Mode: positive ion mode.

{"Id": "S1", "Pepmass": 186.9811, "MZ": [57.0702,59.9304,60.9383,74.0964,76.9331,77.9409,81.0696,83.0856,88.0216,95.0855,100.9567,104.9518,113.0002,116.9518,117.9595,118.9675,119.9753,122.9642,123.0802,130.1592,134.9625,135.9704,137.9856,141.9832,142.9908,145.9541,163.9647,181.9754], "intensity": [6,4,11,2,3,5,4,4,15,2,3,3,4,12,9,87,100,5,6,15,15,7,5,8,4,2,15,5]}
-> Likely inorganic or metal-containing ion. (p = 0.80). RT = 7.5 min

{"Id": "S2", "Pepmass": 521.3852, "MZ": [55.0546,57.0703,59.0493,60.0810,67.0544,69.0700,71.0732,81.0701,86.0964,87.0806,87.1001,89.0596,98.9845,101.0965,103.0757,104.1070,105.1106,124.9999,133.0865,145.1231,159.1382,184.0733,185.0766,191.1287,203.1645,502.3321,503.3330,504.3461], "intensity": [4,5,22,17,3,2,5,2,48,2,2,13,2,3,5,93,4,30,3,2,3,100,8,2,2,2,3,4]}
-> Small ions: 104.1070 C5H14NO+, 89.0596 C4H9O2+, 86.0964 C5H12N+, 60.0810 C3H10N+, 59.0493 C3H7O+, 57.0703 C4H9+. Possible markers: 104.1070 (choline). RT = 7.8 min

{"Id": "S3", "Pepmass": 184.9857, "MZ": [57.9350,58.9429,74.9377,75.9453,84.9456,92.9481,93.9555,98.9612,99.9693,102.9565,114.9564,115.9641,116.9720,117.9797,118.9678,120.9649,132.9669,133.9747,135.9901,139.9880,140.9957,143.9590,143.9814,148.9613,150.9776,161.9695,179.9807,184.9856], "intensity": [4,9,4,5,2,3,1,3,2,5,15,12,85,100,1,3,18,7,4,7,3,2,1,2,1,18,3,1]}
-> Likely inorganic or metal-containing ion. (p = 0.80). RT = 7.8 min

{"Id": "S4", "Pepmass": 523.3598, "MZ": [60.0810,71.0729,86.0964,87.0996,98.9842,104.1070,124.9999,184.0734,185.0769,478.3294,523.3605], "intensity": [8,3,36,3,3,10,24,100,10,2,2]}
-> The ion is C26H53NO7P+. What was isolated is the M+1 isotope of that ion. (p = 0.96). RT = 7.6 min

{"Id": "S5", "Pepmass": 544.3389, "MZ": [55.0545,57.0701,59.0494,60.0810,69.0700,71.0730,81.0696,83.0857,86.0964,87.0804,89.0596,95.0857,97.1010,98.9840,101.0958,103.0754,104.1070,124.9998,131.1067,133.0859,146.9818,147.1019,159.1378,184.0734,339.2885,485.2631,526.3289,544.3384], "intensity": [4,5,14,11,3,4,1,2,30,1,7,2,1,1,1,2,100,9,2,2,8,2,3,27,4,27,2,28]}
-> Likely formula C26H52NO7P ([M+Na]+, ion C26H52NNaO7P+). Class: Glycerophospholipids. (p = 0.79). RT = 7.8 min.
Annotated peaks: 544.3384: C26H52NNaO7P+ (precursor); 485.2631: C23H43NaO7P+; 339.2885: C21H39O3+; 146.9818: C2H5NaO4P+; 104.1070: C5H14NO+; 86.0964: C5H12N+; 60.0810: C3H10N+; 59.0494: C3H7O+; 57.0701: C4H9+

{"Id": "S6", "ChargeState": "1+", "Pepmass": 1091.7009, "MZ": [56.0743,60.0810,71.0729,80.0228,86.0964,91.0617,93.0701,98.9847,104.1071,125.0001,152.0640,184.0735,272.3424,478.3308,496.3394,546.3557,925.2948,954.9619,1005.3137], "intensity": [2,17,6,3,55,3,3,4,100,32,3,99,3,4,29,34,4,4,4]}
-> A weak lead: LPC 20:3, C28H52NO7P, [2M+H]+. Another ion of the same compound would help confirm this. (p = 0.57). RT = 7.6 min.
Annotated peaks: 496.3394: C24H51NO7P+; 184.0735: C5H15NO4P+; 125.0001: C2H6O4P+; 104.1071: C5H14NO+; 86.0964: C5H12N+; 60.0810: C3H10N+

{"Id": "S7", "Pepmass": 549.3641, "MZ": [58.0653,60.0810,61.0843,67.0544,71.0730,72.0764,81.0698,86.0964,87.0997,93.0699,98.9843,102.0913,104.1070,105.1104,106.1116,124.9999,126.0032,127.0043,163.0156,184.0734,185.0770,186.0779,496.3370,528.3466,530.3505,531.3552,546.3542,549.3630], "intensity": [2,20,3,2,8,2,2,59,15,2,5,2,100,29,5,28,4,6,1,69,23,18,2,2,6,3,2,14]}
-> Small ions: 104.1070 C5H14NO+, 86.0964 C5H12N+, 60.0810 C3H10N+. Possible markers: 104.1070 (choline). RT = 7.5 min

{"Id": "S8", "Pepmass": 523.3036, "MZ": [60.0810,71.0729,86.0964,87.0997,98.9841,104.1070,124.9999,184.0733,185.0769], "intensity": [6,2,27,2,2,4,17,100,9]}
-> Small ions: 86.0964 C5H12N+, 60.0810 C3H10N+. RT = 7.6 min

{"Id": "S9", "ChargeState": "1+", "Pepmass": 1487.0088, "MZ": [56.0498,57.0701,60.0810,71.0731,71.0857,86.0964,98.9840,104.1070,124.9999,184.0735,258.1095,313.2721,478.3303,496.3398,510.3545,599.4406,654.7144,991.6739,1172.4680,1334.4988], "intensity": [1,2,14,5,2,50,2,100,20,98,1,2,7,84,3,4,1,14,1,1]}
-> Small ions: 104.1070 C5H14NO+, 86.0964 C5H12N+, 60.0810 C3H10N+. Possible markers: 104.1070 (choline). RT = 7.6 min

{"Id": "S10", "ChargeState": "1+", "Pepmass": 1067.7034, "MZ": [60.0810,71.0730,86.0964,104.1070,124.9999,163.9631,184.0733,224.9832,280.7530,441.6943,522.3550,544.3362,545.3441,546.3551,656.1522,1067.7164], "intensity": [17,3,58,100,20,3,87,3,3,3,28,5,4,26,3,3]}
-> A weak lead: LPC 19:2, C27H52NO7P, [2M+H]+. Another ion of the same compound would help confirm this. (p = 0.91). RT = 7.7 min.
Annotated peaks: 1067.7164: C54H105N2O14P2+ (precursor); 184.0733: C5H15NO4P+; 124.9999: C2H6O4P+; 104.1070: C5H14NO+; 86.0964: C5H12N+; 60.0810: C3H10N+

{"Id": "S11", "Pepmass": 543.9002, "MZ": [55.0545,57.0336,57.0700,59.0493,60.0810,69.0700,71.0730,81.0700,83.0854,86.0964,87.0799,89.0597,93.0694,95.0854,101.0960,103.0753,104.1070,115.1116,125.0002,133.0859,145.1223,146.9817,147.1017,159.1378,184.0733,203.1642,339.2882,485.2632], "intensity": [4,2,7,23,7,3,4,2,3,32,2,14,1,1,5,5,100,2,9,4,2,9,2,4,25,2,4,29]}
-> Small ions: 104.1070 C5H14NO+, 103.0753 C5H11O2+, 89.0597 C4H9O2+, 86.0964 C5H12N+, 60.0810 C3H10N+, 59.0493 C3H7O+, 57.0700 C4H9+. Possible markers: 104.1070 (choline). RT = 7.8 min

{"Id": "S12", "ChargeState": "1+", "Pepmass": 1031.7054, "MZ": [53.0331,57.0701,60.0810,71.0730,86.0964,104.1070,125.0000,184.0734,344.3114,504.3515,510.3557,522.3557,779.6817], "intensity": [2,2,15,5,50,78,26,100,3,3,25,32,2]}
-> Tentative composition C49H106N2NaO14P2+. Another ion of the same compound would help confirm this. (p = 0.68). RT = 7.8 min.
Annotated peaks: 104.1070: C5H14NO+; 86.0964: C5H12N+; 60.0810: C3H10N+

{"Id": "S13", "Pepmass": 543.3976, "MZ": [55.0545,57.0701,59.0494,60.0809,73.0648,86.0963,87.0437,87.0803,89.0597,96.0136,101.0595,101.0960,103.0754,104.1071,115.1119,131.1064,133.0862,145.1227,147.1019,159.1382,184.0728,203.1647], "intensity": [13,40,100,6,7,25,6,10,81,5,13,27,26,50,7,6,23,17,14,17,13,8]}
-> Small ions: 159.1382 C9H19O2+, 147.1019 C7H15O3+, 145.1227 C8H17O2+, 133.0862 C6H13O3+, 131.1064 C7H15O2+, 115.1119 C7H15O+, 104.1071 C5H14NO+, 103.0754 C5H11O2+, 101.0960 C6H13O+, 101.0595 C5H9O2+, 89.0597 C4H9O2+, 87.0803 C5H11O+, 87.0437 C4H7O2+, 86.0963 C5H12N+, 73.0648 C4H9O+, 60.0809 C3H10N+, 59.0494 C3H7O+, 57.0701 C4H9+, 55.0545 C4H7+. Possible markers: 133.0862 (polyethylene glycol unit), 104.1071 (choline), 89.0597 (polyethylene glycol unit). RT = 7.8 min

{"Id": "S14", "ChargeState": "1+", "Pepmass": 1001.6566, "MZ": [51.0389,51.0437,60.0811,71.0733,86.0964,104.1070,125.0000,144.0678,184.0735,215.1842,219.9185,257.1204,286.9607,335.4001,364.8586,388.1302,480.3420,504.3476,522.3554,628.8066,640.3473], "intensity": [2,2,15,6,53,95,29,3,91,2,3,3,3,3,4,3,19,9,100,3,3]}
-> Small ions: 104.1070 C5H14NO+, 86.0964 C5H12N+, 60.0811 C3H10N+. Possible markers: 104.1070 (choline). RT = 7.7 min

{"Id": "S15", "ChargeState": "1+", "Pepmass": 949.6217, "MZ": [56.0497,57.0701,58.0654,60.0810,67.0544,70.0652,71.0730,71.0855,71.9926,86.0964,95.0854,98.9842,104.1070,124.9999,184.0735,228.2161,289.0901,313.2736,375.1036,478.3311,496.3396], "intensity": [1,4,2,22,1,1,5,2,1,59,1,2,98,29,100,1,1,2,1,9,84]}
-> Small ions: 104.1070 C5H14NO+, 86.0964 C5H12N+, 60.0810 C3H10N+. Possible markers: 104.1070 (choline). RT = 7.6 min

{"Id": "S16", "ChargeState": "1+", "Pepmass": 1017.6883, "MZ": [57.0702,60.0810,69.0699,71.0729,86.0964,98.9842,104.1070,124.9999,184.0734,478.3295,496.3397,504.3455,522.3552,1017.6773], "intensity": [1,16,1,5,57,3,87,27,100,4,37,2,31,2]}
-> Small ions: 104.1070 C5H14NO+, 86.0964 C5H12N+, 60.0810 C3H10N+. Possible markers: 104.1070 (choline). RT = 7.7 min

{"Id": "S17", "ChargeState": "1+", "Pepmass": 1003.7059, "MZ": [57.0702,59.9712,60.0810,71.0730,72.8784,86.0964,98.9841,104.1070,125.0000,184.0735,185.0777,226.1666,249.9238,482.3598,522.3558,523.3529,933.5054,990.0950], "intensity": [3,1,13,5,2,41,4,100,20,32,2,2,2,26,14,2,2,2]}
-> Small ions: 104.1070 C5H14NO+, 86.0964 C5H12N+, 60.0810 C3H10N+. Possible markers: 104.1070 (choline). RT = 7.8 min

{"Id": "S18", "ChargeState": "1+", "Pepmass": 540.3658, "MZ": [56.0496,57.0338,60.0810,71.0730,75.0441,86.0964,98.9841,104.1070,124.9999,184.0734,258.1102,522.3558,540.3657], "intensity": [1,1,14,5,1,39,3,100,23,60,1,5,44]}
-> Likely formula C26H54NO8P ([M+H]+, ion C26H55NO8P+). Class: Glycerophospholipids. (p = 0.95). RT = 7.7 min.
Annotated peaks: 540.3657: C26H55NO8P+ (precursor); 522.3558: C26H53NO7P+; 184.0734: C5H15NO4P+; 124.9999: C2H6O4P+; 104.1070: C5H14NO+; 86.0964: C5H12N+; 60.0810: C3H10N+

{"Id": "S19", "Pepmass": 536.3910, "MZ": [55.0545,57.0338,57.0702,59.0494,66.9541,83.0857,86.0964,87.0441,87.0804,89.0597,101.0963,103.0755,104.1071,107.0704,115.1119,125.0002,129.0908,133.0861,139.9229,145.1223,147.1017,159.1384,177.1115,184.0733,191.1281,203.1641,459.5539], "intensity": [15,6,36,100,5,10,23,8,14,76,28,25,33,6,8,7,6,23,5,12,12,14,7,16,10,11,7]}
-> Small ions: 159.1384 C9H19O2+, 147.1017 C7H15O3+, 145.1223 C8H17O2+, 133.0861 C6H13O3+, 129.0908 C7H13O2+, 115.1119 C7H15O+, 107.0704 C4H11O3+, 104.1071 C5H14NO+, 103.0755 C5H11O2+, 101.0963 C6H13O+, 89.0597 C4H9O2+, 87.0804 C5H11O+, 87.0441 C4H7O2+, 86.0964 C5H12N+, 83.0857 C6H11+, 59.0494 C3H7O+, 57.0702 C4H9+, 57.0338 C3H5O+, 55.0545 C4H7+. Possible markers: 133.0861 (polyethylene glycol unit), 104.1071 (choline), 89.0597 (polyethylene glycol unit). RT = 7.6 min

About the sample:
Organism: Mus musculus
Mass spectrometer: Q Exactive
Sample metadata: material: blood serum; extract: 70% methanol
Project: BAAT knockout mouse metabolome
Keywords: Mouse, bile acid, BAAT
